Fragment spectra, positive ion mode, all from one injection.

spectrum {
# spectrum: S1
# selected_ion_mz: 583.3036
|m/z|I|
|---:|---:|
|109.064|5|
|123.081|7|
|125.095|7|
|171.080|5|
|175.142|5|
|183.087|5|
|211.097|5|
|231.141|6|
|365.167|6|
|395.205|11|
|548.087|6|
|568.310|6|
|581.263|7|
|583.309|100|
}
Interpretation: Best ion formula, uncertain: C28H48NaO11+. Retention time: 298 s.

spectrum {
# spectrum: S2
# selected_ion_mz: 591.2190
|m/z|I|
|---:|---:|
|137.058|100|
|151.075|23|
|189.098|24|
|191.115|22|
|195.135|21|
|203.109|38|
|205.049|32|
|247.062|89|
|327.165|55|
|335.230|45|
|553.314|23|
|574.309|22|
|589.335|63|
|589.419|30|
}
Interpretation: Main product ions: 327.165 C13H27O9+, 205.049 C11H9O4+, 195.135 C10H20NaO2+, 151.075 C9H11O2+. Best ion formula, uncertain: C31H36NaO10+. Retention time: 317 s.

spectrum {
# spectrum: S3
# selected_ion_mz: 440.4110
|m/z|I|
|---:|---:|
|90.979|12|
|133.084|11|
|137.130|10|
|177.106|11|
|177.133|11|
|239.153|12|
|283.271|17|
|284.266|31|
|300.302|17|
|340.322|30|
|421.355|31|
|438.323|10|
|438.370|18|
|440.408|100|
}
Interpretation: Best ion formula, uncertain: C27H54NO3+. This scan alone may not settle the call. Retention time: 401 s.

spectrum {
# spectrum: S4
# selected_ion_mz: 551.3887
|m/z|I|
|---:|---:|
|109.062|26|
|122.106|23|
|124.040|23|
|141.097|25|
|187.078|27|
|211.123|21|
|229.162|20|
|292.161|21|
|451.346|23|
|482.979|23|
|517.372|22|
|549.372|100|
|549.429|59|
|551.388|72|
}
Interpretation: By mass alone: 124.040 C6H6NO2+. No formula scored well. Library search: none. Retention time: 498 s.

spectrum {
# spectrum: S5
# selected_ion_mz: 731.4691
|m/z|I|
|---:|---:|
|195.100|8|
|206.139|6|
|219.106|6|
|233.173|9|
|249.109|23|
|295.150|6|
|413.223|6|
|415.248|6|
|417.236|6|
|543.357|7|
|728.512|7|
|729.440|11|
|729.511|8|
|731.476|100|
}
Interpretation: Best ion formula, uncertain: C40H68NaO10+. Retention time: 508 s.
Candidates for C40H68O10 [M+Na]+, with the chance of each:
  COC1CC(CC2CCC(C)C(C(C)C(=O)O)O2)OC2(OC(C)(C3CCC(C)(C4OC(C5OC(O)(O)C(C)CC5C)CC4C)C3)CC2C)C1C (0.11)
  COC(=O)C(C)C1OC(CC2CC(O)C(C)C3(O2)OC(C)(C2CCC(C)(C4OC(C5OC(O)(O)C(C)CC5C)CC4C)C2)CC3C)CCC1C (in silico) (0.04)
  COC1CC(CC(O)CCC(C)=CC(C)C(=O)O)OC2(OC(C)(C3CCC(C)(C4OC(C5OC(C)(O)C(C)CC5C)CC4C)O3)CC2C)C1C (in silico) (0.03)
  none of these (0.82)

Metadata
Acquired on: maXis
Sample: run type: blank
Data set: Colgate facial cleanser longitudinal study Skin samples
